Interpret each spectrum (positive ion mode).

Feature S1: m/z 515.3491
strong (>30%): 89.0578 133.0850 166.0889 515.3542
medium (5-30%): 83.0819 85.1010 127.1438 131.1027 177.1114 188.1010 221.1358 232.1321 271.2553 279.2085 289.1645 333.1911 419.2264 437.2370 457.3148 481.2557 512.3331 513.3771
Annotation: Low-mass fragments fit 133.0850 C6H13O3+, 85.1010 C6H13+. Possible markers: 133.0850 (polyethylene glycol unit). Formula: undetermined. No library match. Retention time: 6.7 min.

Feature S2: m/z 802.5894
strong (>30%): 283.2628 [C18H35O2+] 802.5883 [C40H84NO14+ (precursor)]
medium (5-30%): 89.0571 133.0842 184.0720 284.2692
weak (<5%): 85.0989 115.0745 134.0941 177.1068 265.1665 285.2710 309.2739 311.2966 547.3367 551.2994 552.3086 741.5388 785.5541 799.5233 799.5443 800.5307
Annotation: Tentative composition C40H84NO14+. Another ion of the same compound would help confirm this. Retention time: 7.3 min.

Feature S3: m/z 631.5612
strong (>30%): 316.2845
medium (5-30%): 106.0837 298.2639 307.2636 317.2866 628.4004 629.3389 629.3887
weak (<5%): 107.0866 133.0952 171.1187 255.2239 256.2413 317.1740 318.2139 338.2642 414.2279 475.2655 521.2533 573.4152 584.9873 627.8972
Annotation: Tentative composition C36H75N2O6+. Another ion of the same compound would help confirm this. Retention time: 5.8 min.

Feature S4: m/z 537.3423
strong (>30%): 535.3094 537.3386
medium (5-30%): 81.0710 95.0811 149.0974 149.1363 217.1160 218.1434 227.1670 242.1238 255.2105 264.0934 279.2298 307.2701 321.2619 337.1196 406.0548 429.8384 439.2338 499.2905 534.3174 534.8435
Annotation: Tentative composition C30H49O8+. Retention time: 6.0 min.

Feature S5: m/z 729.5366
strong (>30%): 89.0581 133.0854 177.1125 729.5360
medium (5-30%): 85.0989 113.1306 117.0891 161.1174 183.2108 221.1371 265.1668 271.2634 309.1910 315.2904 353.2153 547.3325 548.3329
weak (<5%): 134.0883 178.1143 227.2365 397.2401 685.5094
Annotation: Tentative composition C37H77O13+. A better scan would help confirm this. Retention time: 6.5 min.

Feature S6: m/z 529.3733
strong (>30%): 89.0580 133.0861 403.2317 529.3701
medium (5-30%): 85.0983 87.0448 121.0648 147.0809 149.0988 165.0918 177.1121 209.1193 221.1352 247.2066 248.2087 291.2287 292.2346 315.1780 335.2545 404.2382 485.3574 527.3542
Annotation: Ion formula C29H53O8+; adduct and structure open. Another ion of the same compound would help confirm this. Retention time: 6.3 min.

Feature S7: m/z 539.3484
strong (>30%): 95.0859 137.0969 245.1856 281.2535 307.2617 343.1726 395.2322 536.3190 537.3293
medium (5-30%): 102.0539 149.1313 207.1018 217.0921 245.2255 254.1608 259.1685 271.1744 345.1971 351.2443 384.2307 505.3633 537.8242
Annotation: Low-mass fragments fit 149.1313 C11H17+, 102.0539 C4H8NO2+. Formula: undetermined. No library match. Retention time: 5.8 min.

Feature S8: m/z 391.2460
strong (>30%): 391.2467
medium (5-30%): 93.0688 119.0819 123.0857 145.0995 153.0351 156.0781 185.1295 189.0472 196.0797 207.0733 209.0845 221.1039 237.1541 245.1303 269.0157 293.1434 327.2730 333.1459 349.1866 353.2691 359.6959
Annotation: Tentative composition C23H35O5+. A better scan would help confirm this. Retention time: 5.6 min.

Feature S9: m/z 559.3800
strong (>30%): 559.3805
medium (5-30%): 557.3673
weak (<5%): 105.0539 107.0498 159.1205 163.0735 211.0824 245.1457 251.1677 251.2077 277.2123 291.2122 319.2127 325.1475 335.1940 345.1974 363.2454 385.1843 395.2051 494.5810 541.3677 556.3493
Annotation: Mass differences fit H2O to 541.3677. Low-mass fragments fit 105.0539 C4H9O3+. Formula: undetermined. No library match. Retention time: 5.5 min.

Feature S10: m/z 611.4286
strong (>30%): 317.2076 [C18H30NaO3+]
medium (5-30%): 318.2131 608.3712 609.3292
weak (<5%): 125.0973 133.0864 137.1324 183.1212 213.0482 226.0573 277.2159 283.1904 293.1573 317.1465 319.2264 321.2400 323.2689 346.1082 411.3203 539.5884 604.3657 609.8444
Annotation: A weak lead: FA 18:3;O, C18H30O3, [2M+Na]+. Another ion of the same compound would help confirm this. Retention time: 5.9 min.

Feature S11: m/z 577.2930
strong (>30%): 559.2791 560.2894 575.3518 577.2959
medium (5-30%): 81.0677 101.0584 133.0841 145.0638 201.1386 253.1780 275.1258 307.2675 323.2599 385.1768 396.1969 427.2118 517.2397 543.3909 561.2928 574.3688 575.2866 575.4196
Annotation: Tentative composition C38H41O5+. Another ion of the same compound would help confirm this. Retention time: 5.7 min.

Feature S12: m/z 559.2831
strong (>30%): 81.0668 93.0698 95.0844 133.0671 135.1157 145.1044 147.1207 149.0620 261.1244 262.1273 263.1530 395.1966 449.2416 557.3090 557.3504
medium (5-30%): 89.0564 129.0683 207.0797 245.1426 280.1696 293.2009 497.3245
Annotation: Low-mass fragments fit 135.1157 C10H15+, 93.0698 C7H9+. Formula: undetermined. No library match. Retention time: 5.7 min.

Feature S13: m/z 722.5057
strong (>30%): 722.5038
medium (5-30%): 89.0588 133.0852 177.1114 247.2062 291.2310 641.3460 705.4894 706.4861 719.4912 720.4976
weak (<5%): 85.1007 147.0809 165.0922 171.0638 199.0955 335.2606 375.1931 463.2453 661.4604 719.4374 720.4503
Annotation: Tentative composition C37H72NO12+. Retention time: 6.2 min.

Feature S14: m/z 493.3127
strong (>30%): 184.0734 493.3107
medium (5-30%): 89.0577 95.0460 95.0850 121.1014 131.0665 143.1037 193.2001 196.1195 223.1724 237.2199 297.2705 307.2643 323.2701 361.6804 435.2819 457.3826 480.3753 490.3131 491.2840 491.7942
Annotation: Low-mass fragments fit 95.0850 C7H11+. Formula: undetermined. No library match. Retention time: 6.0 min.

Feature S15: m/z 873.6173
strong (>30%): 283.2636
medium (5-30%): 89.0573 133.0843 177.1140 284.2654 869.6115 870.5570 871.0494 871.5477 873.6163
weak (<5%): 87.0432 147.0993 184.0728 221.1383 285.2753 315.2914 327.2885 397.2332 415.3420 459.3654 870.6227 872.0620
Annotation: Tentative composition C44H89O16+. Another ion of the same compound would help confirm this. Retention time: 7.2 min.
